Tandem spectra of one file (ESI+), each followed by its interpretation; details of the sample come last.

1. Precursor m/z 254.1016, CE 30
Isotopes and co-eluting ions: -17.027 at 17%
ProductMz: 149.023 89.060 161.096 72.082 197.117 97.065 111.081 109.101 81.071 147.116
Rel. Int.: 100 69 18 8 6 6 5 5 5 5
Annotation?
Best ion formula, uncertain: C12H16NO5+. Elutes at 579 s.
Peak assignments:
- 81.071 = C6H9+ loss of C6H7NO5
- 89.060 = C4H9O2+ loss of C8H7NO3
- 97.065 = C6H9O+ loss of C6H7NO4
- 109.101 = C8H13+ loss of C4H3NO5
- 111.081 = C7H11O+ loss of C5H5NO4
- 149.023 = C8H5O3+ loss of C4H11NO2
- 161.096 = C11H13O+ loss of CH3NO4

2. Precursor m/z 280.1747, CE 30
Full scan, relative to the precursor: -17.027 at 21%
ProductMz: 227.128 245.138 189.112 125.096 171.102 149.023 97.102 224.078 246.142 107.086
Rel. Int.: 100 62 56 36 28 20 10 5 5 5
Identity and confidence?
Tentatively the lipid MG 9:1;O2 (C12H22O6, [M+NH4]+). Elutes at 569 s.
Peak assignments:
- 97.102 = C7H13+ loss of C5H13NO6
- 107.086 = C8H11+ loss of C4H15NO6
- 125.096 = C8H13O+ loss of C4H13NO5
- 171.102 = C9H15O3+ loss of C3H11NO3
- 189.112 = C9H17O4+ loss of C3H9NO2
- 227.128 = C12H19O4+ loss of 2 H2O + NH3

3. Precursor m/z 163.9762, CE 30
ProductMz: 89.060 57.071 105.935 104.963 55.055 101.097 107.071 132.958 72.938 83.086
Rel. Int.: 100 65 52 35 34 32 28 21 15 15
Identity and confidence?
Reads as inorganic or metal-containing ion. Elutes at 574 s.

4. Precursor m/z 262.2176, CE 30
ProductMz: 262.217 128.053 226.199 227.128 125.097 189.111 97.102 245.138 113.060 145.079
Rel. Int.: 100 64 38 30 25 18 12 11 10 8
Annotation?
Mass differences fit 2 H2O to 226.199. Low-mass fragments fit 125.097 C8H13O+, 97.102 C7H13+. No formula scored well. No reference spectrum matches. Elutes at 570 s.

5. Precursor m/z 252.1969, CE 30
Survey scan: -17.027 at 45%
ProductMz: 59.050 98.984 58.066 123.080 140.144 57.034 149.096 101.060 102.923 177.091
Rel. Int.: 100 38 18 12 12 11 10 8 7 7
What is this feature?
Low-mass fragments fit 140.144 C9H18N+, 101.060 C5H9O2+. No formula scored well. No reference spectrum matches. Elutes at 574 s.

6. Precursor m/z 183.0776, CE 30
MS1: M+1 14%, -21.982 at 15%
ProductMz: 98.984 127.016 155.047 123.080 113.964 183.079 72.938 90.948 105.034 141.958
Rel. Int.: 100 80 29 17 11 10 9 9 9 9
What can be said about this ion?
Likely Triethyl phosphate, CCOP(=O)(OCC)OCC or a close isomer (C6H15O4P, [M+H]+). Elutes at 574 s.
Peak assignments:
- 98.984 = H4O4P+ loss of C6H12
- 127.016 = C2H8O4P+ loss of C4H8
- 155.047 = C4H12O4P+ loss of C2H4
- 183.079 = C6H16O4P+ (precursor)
Candidates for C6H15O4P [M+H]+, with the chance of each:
- Triethyl phosphate, CCOP(=O)(OCC)OCC (50%)
- not listed (50%)

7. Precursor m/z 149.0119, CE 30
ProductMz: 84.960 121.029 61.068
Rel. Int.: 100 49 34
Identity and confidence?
Reads as inorganic or metal-containing ion. This scan alone may not settle the call. Elutes at 581 s.

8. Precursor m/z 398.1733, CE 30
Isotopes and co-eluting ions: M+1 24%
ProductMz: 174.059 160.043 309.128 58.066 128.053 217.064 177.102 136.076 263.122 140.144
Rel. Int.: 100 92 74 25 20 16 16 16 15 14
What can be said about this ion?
Low-mass fragments fit 140.144 C9H18N+, 136.076 C8H10NO+. Possible markers: 136.076 (tyrosine immonium). Ranked ion formulas (unconfirmed): C18H28N3O5S+, score 0.43. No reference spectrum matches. Elutes at 572 s.

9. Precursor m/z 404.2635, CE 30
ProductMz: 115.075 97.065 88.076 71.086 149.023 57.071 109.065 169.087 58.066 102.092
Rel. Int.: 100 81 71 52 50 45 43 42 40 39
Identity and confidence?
Best ion formula, uncertain: C20H38NO7+. Elutes at 587 s.
Peak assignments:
- 57.071 = C4H9+
- 71.086 = C5H11+
- 97.065 = C6H9O+
- 109.065 = C7H9O+
- 115.075 = C6H11O2+
- 149.023 = C8H5O3+
- 169.087 = C9H13O3+

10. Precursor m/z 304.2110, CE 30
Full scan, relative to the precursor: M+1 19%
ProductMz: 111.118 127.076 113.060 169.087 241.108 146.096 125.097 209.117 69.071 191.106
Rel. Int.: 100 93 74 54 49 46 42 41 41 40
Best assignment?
Best ion formula, uncertain: C15H30NO5+. Elutes at 582 s.
Peak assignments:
- 69.071 = C5H9+
- 111.118 = C8H15+ loss of C7H15NO5
- 113.060 = C6H9O2+ loss of C9H21NO3
- 125.097 = C8H13O+ loss of C7H17NO4
- 127.076 = C7H11O2+ loss of C8H19NO3
- 209.117 = C12H17O3+ loss of C3H13NO2

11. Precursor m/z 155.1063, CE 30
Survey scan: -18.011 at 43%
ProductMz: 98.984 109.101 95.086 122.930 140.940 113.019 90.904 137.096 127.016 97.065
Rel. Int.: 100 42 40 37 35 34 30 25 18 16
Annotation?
Ion formula C9H15O2+; adduct and structure open. Some main peaks are unassigned, so the spectrum may be mixed. Elutes at 582 s.

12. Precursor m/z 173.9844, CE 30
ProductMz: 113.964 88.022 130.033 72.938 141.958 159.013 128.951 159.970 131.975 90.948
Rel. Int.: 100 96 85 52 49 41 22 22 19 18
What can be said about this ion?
Reads as inorganic or metal-containing ion. Elutes at 583 s.

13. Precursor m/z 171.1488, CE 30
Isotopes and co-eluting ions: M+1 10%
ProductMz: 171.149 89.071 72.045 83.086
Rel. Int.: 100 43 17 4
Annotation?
Tentatively 3-Cyclohexyl-1,1-dimethylurea, CN(C)C(=O)NC1CCCCC1 (C9H18N2O, [M+H]+). Elutes at 578 s.
Peak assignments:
- 72.045 = C3H6NO+ loss of C6H13N
- 83.086 = C6H11+ loss of C3H8N2O
- 89.071 = C3H9N2O+ loss of C6H10
- 171.149 = C9H19N2O+ (precursor)
Candidates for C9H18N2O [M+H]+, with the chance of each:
- 3-Cyclohexyl-1,1-dimethylurea, CN(C)C(=O)NC1CCCCC1 (66%)
- not listed (34%)

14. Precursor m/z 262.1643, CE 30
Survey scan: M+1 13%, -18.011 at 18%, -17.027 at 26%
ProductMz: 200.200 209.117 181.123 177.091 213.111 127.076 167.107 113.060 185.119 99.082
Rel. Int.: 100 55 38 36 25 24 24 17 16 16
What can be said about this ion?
Ion C12H24NO5+, likely [M+NH4]+ of C12H20O5; structure open. Elutes at 585 s.
Peak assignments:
- 99.082 = C6H11O+ loss of C6H13NO4
- 113.060 = C6H9O2+ loss of C6H15NO3
- 127.076 = C7H11O2+ loss of C5H13NO3
- 167.107 = C10H15O2+ loss of C2H9NO3
- 177.091 = C11H13O2+ loss of CH11NO3
- 181.123 = C11H17O2+ loss of CH7NO3
- 185.119 = C10H17O3+ loss of C2H7NO2
- 209.117 = C12H17O3+ loss of 2 H2O + NH3

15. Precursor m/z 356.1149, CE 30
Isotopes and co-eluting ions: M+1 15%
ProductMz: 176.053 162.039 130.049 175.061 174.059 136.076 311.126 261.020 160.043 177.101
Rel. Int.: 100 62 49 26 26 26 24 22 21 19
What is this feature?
Mass differences fit C6H12O6 to 176.053. Low-mass fragments fit 136.076 C8H10NO+. Possible markers: 136.076 (tyrosine immonium). No formula scored well. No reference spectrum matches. Elutes at 573 s.

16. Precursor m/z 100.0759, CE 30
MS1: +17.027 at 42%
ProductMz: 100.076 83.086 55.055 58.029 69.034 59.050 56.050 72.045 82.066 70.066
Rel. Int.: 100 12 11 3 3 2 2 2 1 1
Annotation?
Best ion formula, uncertain: C5H10NO+. Elutes at 585 s.
Peak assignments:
- 55.055 = C4H7+ loss of CH3NO
- 56.050 = C3H6N+ loss of C2H4O
- 58.029 = C2H4NO+ loss of C3H6
- 59.050 = C3H7O+ loss of C2H3N
- 69.034 = C4H5O+ loss of CH5N
- 70.066 = C4H8N+ loss of CH2O
- 72.045 = C3H6NO+ loss of C2H4
- 82.066 = C5H8N+ loss of H2O
- 100.076 = C5H10NO+ (precursor)

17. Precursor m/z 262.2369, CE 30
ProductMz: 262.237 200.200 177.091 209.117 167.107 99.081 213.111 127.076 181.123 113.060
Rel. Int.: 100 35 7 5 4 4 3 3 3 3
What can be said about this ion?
Ion formula C14H32NO3+; adduct and structure open. This scan alone may not settle the call. Elutes at 587 s.

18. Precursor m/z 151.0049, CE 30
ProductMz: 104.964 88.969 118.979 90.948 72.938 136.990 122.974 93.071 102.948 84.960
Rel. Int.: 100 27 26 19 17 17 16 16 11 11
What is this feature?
Reads as inorganic or metal-containing ion. Elutes at 581 s.

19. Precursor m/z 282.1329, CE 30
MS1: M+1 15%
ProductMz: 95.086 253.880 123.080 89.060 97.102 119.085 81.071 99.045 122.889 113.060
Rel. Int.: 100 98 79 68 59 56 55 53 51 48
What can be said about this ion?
Best ion formula, uncertain: C14H20NO5+. Elutes at 580 s.
Peak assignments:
- 81.071 = C6H9+
- 89.060 = C4H9O2+ loss of C10H11NO3
- 95.086 = C7H11+ loss of C7H9NO5
- 97.102 = C7H13+ loss of C7H7NO5
- 99.045 = C5H7O2+ loss of C9H13NO3
- 113.060 = C6H9O2+ loss of C8H11NO3
- 119.085 = C9H11+ loss of C5H9NO5
- 123.080 = C8H11O+ loss of C6H9NO4
Candidates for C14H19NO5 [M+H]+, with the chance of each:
- CCOC(=O)c1cc(CCCCC2CCC(=O)O2)on1 (15%)
- not listed (85%)

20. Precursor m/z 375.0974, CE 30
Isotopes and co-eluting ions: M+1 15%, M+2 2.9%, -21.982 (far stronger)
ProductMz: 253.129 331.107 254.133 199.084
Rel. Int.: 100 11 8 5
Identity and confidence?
Best ion formula, uncertain: C16H20N2NaO5S+. Elutes at 572 s.

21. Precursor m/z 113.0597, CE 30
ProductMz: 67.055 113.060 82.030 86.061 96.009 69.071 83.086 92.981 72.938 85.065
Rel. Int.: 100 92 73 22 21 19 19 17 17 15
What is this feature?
Ion C6H9O2+, likely [M+H]+ of C6H8O2; structure open. Elutes at 585 s.

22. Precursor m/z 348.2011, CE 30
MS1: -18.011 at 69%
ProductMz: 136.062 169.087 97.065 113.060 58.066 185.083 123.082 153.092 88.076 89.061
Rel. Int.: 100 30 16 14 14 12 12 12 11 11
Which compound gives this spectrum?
Low-mass fragments fit 169.087 C9H13O3+, 153.092 C9H13O2+, 136.062 C5H6N5+, 113.060 C6H9O2+, 97.065 C6H9O+, 88.076 C4H10NO+. Possible markers: 136.062 (protonated adenine). No formula scored well. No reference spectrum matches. Elutes at 573 s.

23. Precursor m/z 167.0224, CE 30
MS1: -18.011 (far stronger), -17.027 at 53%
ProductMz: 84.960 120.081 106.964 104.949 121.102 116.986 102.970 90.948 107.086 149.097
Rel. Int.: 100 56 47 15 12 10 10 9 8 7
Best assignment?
Reads as inorganic or metal-containing ion. Elutes at 577 s.

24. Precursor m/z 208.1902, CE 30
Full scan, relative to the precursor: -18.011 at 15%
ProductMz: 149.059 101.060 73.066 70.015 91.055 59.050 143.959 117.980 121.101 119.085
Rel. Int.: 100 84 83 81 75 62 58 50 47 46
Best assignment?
Best ion formula, uncertain: C10H26NO3+. The call may need more than this one scan. Some main peaks are unassigned, so the spectrum may be mixed. Elutes at 572 s.

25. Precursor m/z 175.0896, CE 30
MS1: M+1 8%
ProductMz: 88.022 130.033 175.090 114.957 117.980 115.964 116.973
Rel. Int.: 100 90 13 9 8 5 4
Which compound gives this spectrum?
Ion C7H15N2OS+, likely [M+H]+ of C7H14N2OS; structure open. Elutes at 579 s.
Peak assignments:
- 88.022 = C3H6NS+ loss of C4H9NO
- 130.033 = C5H8NOS+ loss of C2H7N
- 175.090 = C7H15N2OS+ (precursor)
Candidates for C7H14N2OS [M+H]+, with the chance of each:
- N,N-dimethylmorpholine-4-carbothioamide, CN(C)C(=S)N1CCOCC1 (37%)
- not listed (63%)

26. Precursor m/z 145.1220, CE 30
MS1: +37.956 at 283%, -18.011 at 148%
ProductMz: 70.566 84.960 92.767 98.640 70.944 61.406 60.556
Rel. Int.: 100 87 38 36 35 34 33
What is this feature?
Ion formula C8H17O2+; adduct and structure open. This scan alone may not settle the call. Some main peaks are unassigned, so the spectrum may be mixed. Elutes at 580 s.

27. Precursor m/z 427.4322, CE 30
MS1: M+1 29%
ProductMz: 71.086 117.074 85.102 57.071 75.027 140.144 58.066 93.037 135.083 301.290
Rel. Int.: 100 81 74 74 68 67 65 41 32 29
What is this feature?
Low-mass fragments fit 140.144 C9H18N+, 85.102 C6H13+, 71.086 C5H11+. No formula scored well. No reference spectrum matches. Elutes at 577 s.

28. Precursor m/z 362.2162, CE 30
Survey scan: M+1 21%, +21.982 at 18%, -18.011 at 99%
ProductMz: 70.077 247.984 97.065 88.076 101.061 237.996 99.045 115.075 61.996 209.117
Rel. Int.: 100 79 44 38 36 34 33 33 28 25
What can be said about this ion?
Best ion formula, uncertain: C17H32NO7+. Elutes at 572 s.
Peak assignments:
- 97.065 = C6H9O+
- 99.045 = C5H7O2+
- 115.075 = C6H11O2+

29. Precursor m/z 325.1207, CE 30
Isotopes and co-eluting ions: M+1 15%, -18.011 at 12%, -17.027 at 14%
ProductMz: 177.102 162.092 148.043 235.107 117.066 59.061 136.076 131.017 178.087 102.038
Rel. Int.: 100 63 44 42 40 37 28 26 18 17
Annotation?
Low-mass fragments fit 117.066 C4H9N2O2+. No formula scored well. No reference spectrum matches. Elutes at 571 s.

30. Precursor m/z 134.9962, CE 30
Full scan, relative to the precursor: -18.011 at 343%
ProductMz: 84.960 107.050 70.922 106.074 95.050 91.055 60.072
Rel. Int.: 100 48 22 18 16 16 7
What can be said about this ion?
No formula scored well. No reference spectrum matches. Elutes at 579 s.

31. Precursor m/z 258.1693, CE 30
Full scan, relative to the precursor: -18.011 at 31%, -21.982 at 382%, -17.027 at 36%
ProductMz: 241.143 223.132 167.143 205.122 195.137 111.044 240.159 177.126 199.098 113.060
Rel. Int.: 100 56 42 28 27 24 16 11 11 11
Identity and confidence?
Ion C13H24NO4+, likely [M+NH4]+ of C13H20O4; structure open. Elutes at 587 s.

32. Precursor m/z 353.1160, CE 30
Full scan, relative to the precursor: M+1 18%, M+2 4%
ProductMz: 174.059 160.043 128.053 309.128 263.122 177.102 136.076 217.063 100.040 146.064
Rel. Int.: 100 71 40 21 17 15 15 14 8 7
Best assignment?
Tentatively Benzylpenicilloic acid, CC1(C)SC(C(NC(=O)Cc2ccccc2)C(=O)O)NC1C(=O)O (C16H20N2O5S, [M+H]+). Elutes at 571 s.
Peak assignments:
- 100.040 = C4H6NO2+
- 128.053 = C6H10NS+
- 136.076 = C8H10NO+
- 146.064 = C6H12NOS+
- 160.043 = C6H10NO2S+ loss of C10H11NO3
- 174.059 = C7H12NO2S+ loss of C9H9NO3
- 263.122 = C14H19N2OS+ loss of C2H2O4
- 309.128 = C15H21N2O3S+ loss of CO2
Candidates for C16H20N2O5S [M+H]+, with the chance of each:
- Benzylpenicilloic acid, CC1(C)SC(C(NC(=O)Cc2ccccc2)C(=O)O)NC1C(=O)O (69%)
- CC1(C)C(C(=O)O)N2C(=O)C(NC(=O)Cc3ccccc3)C2[SH]1O (7%)
- not listed (24%)

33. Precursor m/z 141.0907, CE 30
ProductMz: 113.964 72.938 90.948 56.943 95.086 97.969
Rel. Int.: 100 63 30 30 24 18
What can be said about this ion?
Ion C8H13O2+, likely [M+H]+ of C8H12O2; structure open. Some main peaks are unassigned, so the spectrum may be mixed. Elutes at 585 s.

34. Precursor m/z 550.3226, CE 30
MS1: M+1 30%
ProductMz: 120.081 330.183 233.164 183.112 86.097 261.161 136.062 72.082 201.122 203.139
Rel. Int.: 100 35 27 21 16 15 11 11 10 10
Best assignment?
Best ion formula, uncertain: C27H44N5O7+. The call may need more than this one scan. Elutes at 582 s.
Peak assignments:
- 72.082 = C4H10N+
- 86.097 = C5H12N+
- 120.081 = C8H10N+
- 136.062 = C5H6N5+
- 183.112 = C7H13N5O+•
- 203.139 = C9H19N2O3+
- 261.161 = C15H21N2O2+
- 330.183 = C18H24N3O3+

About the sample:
Sample origin: Homo sapiens
Instrument: Agilent 6545 QTOF
Sample metadata: genotype: control (empty vector); strain: MDA-MB-231; extract: 80% methanol; material: breast cancer cells; chromatography: Reversed phase; Agilent InfityLab Poroshell 120 SB-C18 (100 x 2.1mm, 2.7um)
Study: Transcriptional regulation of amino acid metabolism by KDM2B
